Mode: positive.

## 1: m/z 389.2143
peakList = [(259.151, 4, "C11H24NaO5+"), (299.182, 6), (317.194, 100), (318.200, 15), (331.169, 5, "C14H28NaO7+ (loss of C3H6O)"), (389.213, 77, "precursor")]
-> Tentative composition C17H34NaO8+. A better scan would help confirm this. RT 4.5 min.
Possible structures for C17H34O8 [M+Na]+ (probability): CCCCOCCOCCOCCOCCOCCOCCC(=O)O: 0.27; other: 0.73

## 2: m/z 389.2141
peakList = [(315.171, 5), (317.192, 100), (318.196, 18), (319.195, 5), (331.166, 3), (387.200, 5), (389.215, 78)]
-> Tentative composition C17H34NaO8+. RT 4.5 min.
Possible structures for C17H34O8 [M+Na]+ (probability): CCCCOCCOCCOCCOCCOCCOCCC(=O)O: 0.37; other: 0.63

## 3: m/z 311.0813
peakList = [(92.049, 10, "C6H6N+ (*c1ccc(N)cc1)"), (108.045, 52, "C6H6NO+"), (127.049, 10, "C5H7N2O2+"), (141.055, 13, "C7H9O3+"), (154.061, 20, "C6H8N3O2+ (*Nc1cc(OC)nc(OC)n1)"), (155.069, 9), (156.011, 46, "C6H6NO2S+ (*S(=O)(=O)c1ccc(N)cc1)"), (156.077, 100, "C6H10N3O2+ (*Nc1cc(OC)nc(OC)n1)"), (157.012, 7), (157.047, 8), (157.078, 7), (173.058, 22), (174.061, 5), (218.023, 9, "C6H8N3O4S+ (*S(=O)(=O)Nc1cc(OC)nc(OC)n1)"), (230.082, 7), (245.106, 18, "C12H13N4O2+ (loss of H2O2S)"), (246.108, 7), (311.079, 24, "precursor")]
-> Likely Sulfadimethoxine, COc1cc(NS(=O)(=O)c2ccc(N)cc2)nc(OC)n1 (C12H14N4O4S, [M+H]+). Likely class: Benzene and substituted derivatives. RT 4.7 min.
Possible structures for C12H14N4O4S [M+H]+ (probability): Sulfadimethoxine, COc1cc(NS(=O)(=O)c2ccc(N)cc2)nc(OC)n1: 0.78; sulphamoprine, COc1cc(OC)nc(NS(=O)(=O)c2ccc(N)cc2)n1: 0.09; Sulfadoxine, COc1ncnc(NS(=O)(=O)c2ccc(N)cc2)c1OC: 0.05; other: 0.08

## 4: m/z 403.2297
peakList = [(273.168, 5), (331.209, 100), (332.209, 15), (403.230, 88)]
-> Ion C18H36NaO8+, likely [M+Na]+ of C18H36O8; structure open. RT 4.9 min.
Possible structures for C18H36O8 [M+Na]+ (probability): CC(O)COC(C)COC(C)COC(C)COC(C)COCCC(=O)O: 0.30; CCC(C)COCCOCCOCCOCCOCCOCCC(=O)O: 0.12; CC(O)COC(C)COC(C)COC(C)COC(C)COC(C)C(=O)O (in silico): 0.03; other: 0.55

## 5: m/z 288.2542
peakList = [(95.088, 3), (106.087, 93, "C4H12NO2+"), (107.091, 7), (109.103, 3), (226.218, 6, "C14H28NO+ (loss of C2H6O2)"), (227.200, 100, "C14H27O2+ (loss of C2H7NO)"), (228.204, 17), (270.243, 34, "C16H32NO2+ (loss of H2O)"), (271.247, 5), (288.254, 4, "precursor")]
-> [M+H]+ of C16H33NO3; probably Lauryl diethanolamide, CCCCCCCCCCCC(=O)N(CCO)CCO or a near isomer. Likely class: Fatty Acyls. RT 6.9 min.
Possible structures for C16H33NO3 [M+H]+ (probability): Lauryl diethanolamide, CCCCCCCCCCCC(=O)N(CCO)CCO: 0.85; other: 0.15

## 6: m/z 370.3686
peakList = [(184.171, 3, "C11H22NO+"), (202.180, 15, "C11H24NO2+"), (203.183, 3), (214.253, 15, "C14H32N+"), (215.257, 3), (255.232, 4, "C16H31O2+"), (370.369, 100, "precursor")]
-> [M]+ of C23H48NO2; probably 8-carboxyoctyl-dodecyl-dimethylazanium, CCCCCCCCCCCC[N+](C)(C)CCCCCCCCC(=O)O or a near isomer. Likely class: Fatty Acyls. RT 7.4 min.
Possible structures for C23H48NO2 [M]+ (probability): 8-carboxyoctyl-dodecyl-dimethylazanium, CCCCCCCCCCCC[N+](C)(C)CCCCCCCCC(=O)O: 0.72; other: 0.28

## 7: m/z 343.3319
peakList = [(254.245, 4, "C16H32NO+ (loss of C4H11NO)"), (255.232, 50, "C16H31O2+ (loss of C4H12N2)"), (256.234, 8), (282.280, 100, "C18H36NO+ (loss of C2H7NO)"), (283.283, 12), (326.307, 21, "C20H40NO2+ (loss of NH3)")]
-> Ion C20H43N2O2+, likely [M+H]+ of C20H42N2O2; structure open. RT 7.5 min.
Possible structures for C20H42N2O2 [M+H]+ (probability): N-[2-(2-hydroxyethylamino)ethyl]hexadecanamide, CCCCCCCCCCCCCCCC(=O)NCCNCCO: 0.30; CCCCCCCCCCCCCCCC(=O)N(CCN)CCO (in silico): 0.09; other: 0.61

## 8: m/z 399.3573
peakList = [(281.246, 4, "C18H33O2+"), (296.294, 100, "C19H38NO+"), (297.297, 20)]
-> [M+H]+ of C23H46N2O3; probably pendecamaine, CCCCCCCCCCCCCCCC(=O)NCCC[N+](C)(C)CC(=O)[O-] or a near isomer. Likely class: Carboxylic acids and derivatives. RT 7.8 min.
Possible structures for C23H46N2O3 [M+H]+ (probability): pendecamaine, CCCCCCCCCCCCCCCC(=O)NCCC[N+](C)(C)CC(=O)[O-]: 0.80; other: 0.20

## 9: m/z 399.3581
peakList = [(133.088, 5), (151.096, 14), (296.295, 100, "C19H38NO+"), (297.297, 22), (319.284, 4)]
-> [M+H]+ of C23H46N2O3; probably pendecamaine, CCCCCCCCCCCCCCCC(=O)NCCC[N+](C)(C)CC(=O)[O-] or a near isomer. A better scan would help confirm this. RT 7.8 min.
Possible structures for C23H46N2O3 [M+H]+ (probability): pendecamaine, CCCCCCCCCCCCCCCC(=O)NCCC[N+](C)(C)CC(=O)[O-]: 0.71; other: 0.29

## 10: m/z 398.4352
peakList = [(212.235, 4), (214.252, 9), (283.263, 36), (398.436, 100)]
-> Tentative composition C26H56NO+. RT 8.2 min.

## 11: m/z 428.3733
peakList = [(309.279, 100, "C20H37O2+"), (310.282, 16), (311.284, 3), (428.374, 12, "precursor")]
-> Tentatively CCCCCCCCC=CCCCCCCCC(=O)OCC[N+](C)(CCO)CCO or a related isomer (C25H50NO4, [M]+). RT 8.2 min.
Possible structures for C25H50NO4 [M]+ (probability): CCCCCCCCC=CCCCCCCCC(=O)OCC[N+](C)(CCO)CCO: 0.59; other: 0.41

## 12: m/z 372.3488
peakList = [(283.263, 100, "C18H35O2+ (loss of C4H11NO)"), (284.266, 18), (285.268, 3), (310.311, 42, "C20H40NO+ (loss of C2H6O2)"), (311.314, 10), (313.275, 5, "C19H37O3+ (loss of C3H9N)"), (354.336, 5, "C22H44NO2+ (loss of H2O)"), (372.348, 20, "precursor")]
-> Ion C22H46NO3+, likely [M+H]+ of C22H45NO3; structure open. RT 8.3 min.
Possible structures for C22H46NO3 [M]+ (probability): 2-hexadecanoyloxyethyl-(2-hydroxyethyl)-dimethylazanium, CCCCCCCCCCCCCCCC(=O)OCC[N+](C)(C)CCO: 0.11; other: 0.89

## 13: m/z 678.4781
peakList = [(121.066, 17, "C8H9O+"), (133.086, 88, "C6H13O3+"), (134.090, 7), (147.081, 16, "C10H11O+"), (149.095, 11, "C10H13O+"), (165.091, 27, "C10H13O2+"), (167.106, 14, "C10H15O2+"), (175.097, 21, "C8H15O4+"), (177.112, 42, "C8H17O4+"), (191.104, 11), (209.118, 15, "C12H17O3+"), (211.129, 9), (221.140, 9), (235.129, 8), (247.206, 100, "C17H27O+"), (248.208, 22), (265.164, 11, "C12H25O6+"), (273.220, 14, "C19H29O+"), (279.162, 8), (289.253, 10, "C20H33O+"), (290.253, 8), (291.231, 95, "C19H31O2+"), (292.235, 30), (317.247, 8, "C21H33O2+"), (335.256, 15, "C21H35O3+"), (661.450, 39, "C35H65O11+ (loss of NH3)"), (662.452, 10), (678.479, 41, "precursor")]
-> Tentatively CCCCCCCCCc1ccc(OCCOCCOCCOCCOCCOCCOCCOCCOCCOCCO)cc1 or a related isomer (C35H64O11, [M+NH4]+). RT 8.3 min.
Possible structures for C35H64O11 [M+NH4]+ (probability): CCCCCCCCCc1ccc(OCCOCCOCCOCCOCCOCCOCCOCCOCCOCCO)cc1: 0.27; CCCCCCC(C)(C)c1ccc(OCCOCCOCCOCCOCCOCCOCCOCCOCCOCCO)cc1: 0.16; CC(C)CC(C)CC(C)c1ccc(OCCOCCOCCOCCOCCOCCOCCOCCOCCOCCO)cc1: 0.04; other: 0.53

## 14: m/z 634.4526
peakList = [(121.065, 18, "C8H9O+"), (133.086, 56, "C6H13O3+"), (147.080, 15, "C10H11O+"), (149.095, 8, "C10H13O+"), (163.112, 5, "C11H15O+"), (165.090, 21, "C10H13O2+"), (166.092, 5), (177.113, 37, "C8H17O4+"), (193.123, 7, "C12H17O2+"), (209.116, 13, "C12H17O3+"), (211.132, 9, "C12H19O3+"), (221.142, 13), (247.205, 77, "C17H27O+"), (248.208, 19), (253.139, 9), (265.169, 7), (273.219, 16, "C19H29O+"), (274.217, 7, "C18H28NO+"), (291.230, 100, "C19H31O2+"), (292.235, 18), (309.184, 6, "C21H25O2+"), (335.258, 15, "C21H35O3+"), (491.279, 7, "C24H43O10+"), (492.295, 7), (617.429, 20, "C33H61O10+ (loss of NH3)"), (618.429, 13), (619.430, 8), (634.453, 13, "precursor")]
-> Tentatively Nonoxynol-9, CCCCCCCCCc1ccc(OCCOCCOCCOCCOCCOCCOCCOCCOCCO)cc1 (C33H60O10, [M+NH4]+). Likely class: Phenol ethers. RT 8.3 min.
Possible structures for C33H60O10 [M+NH4]+ (probability): Nonoxynol-9, CCCCCCCCCc1ccc(OCCOCCOCCOCCOCCOCCOCCOCCOCCO)cc1: 0.53; CCC(C)CCC(CC)c1ccc(OCCOCCOCCOCCOCCOCCOCCOCCOCCO)cc1: 0.07; CCC(C)CC(C)(CC)c1ccc(OCCOCCOCCOCCOCCOCCOCCOCCOCCO)cc1: 0.06; CCCCCCC(C)(C)c1ccc(OCCOCCOCCOCCOCCOCCOCCOCCOCCO)cc1: 0.05; other: 0.29

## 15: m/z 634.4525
peakList = [(121.065, 18, "C8H9O+"), (133.085, 66, "C6H13O3+"), (134.090, 6), (147.079, 23, "C10H11O+"), (149.098, 7, "C10H13O+"), (163.109, 6), (165.091, 17, "C10H13O2+"), (167.105, 5, "C10H15O2+"), (175.096, 5, "C8H15O4+"), (177.111, 41, "C8H17O4+"), (178.116, 8), (191.104, 7), (209.117, 13, "C12H17O3+"), (211.131, 5, "C12H19O3+"), (221.137, 6, "C10H21O5+"), (235.130, 5), (247.205, 95, "C17H27O+"), (248.208, 12), (265.165, 6, "C12H25O6+"), (273.222, 15, "C19H29O+"), (289.251, 7, "C20H33O+"), (291.231, 100, "C19H31O2+"), (292.235, 20), (335.256, 11, "C21H35O3+"), (491.286, 18, "C24H43O10+"), (617.425, 25, "C33H61O10+ (loss of NH3)"), (618.427, 10), (634.455, 16, "precursor")]
-> Tentatively Nonoxynol-9, CCCCCCCCCc1ccc(OCCOCCOCCOCCOCCOCCOCCOCCOCCO)cc1 (C33H60O10, [M+NH4]+). Likely class: Phenol ethers. RT 8.3 min.
Possible structures for C33H60O10 [M+NH4]+ (probability): Nonoxynol-9, CCCCCCCCCc1ccc(OCCOCCOCCOCCOCCOCCOCCOCCOCCO)cc1: 0.53; CCC(C)CCC(CC)c1ccc(OCCOCCOCCOCCOCCOCCOCCOCCOCCO)cc1: 0.07; CCC(C)CC(C)(CC)c1ccc(OCCOCCOCCOCCOCCOCCOCCOCCOCCO)cc1: 0.06; CCCCCCC(C)(C)c1ccc(OCCOCCOCCOCCOCCOCCOCCOCCOCCO)cc1: 0.05; other: 0.29

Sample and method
Organism listed for the study: Homo sapiens
Mass spectrometer: maXis
Material: child mattress dust
Health: no asthma
Project: Mattress Dust
Tags: asthma
Repository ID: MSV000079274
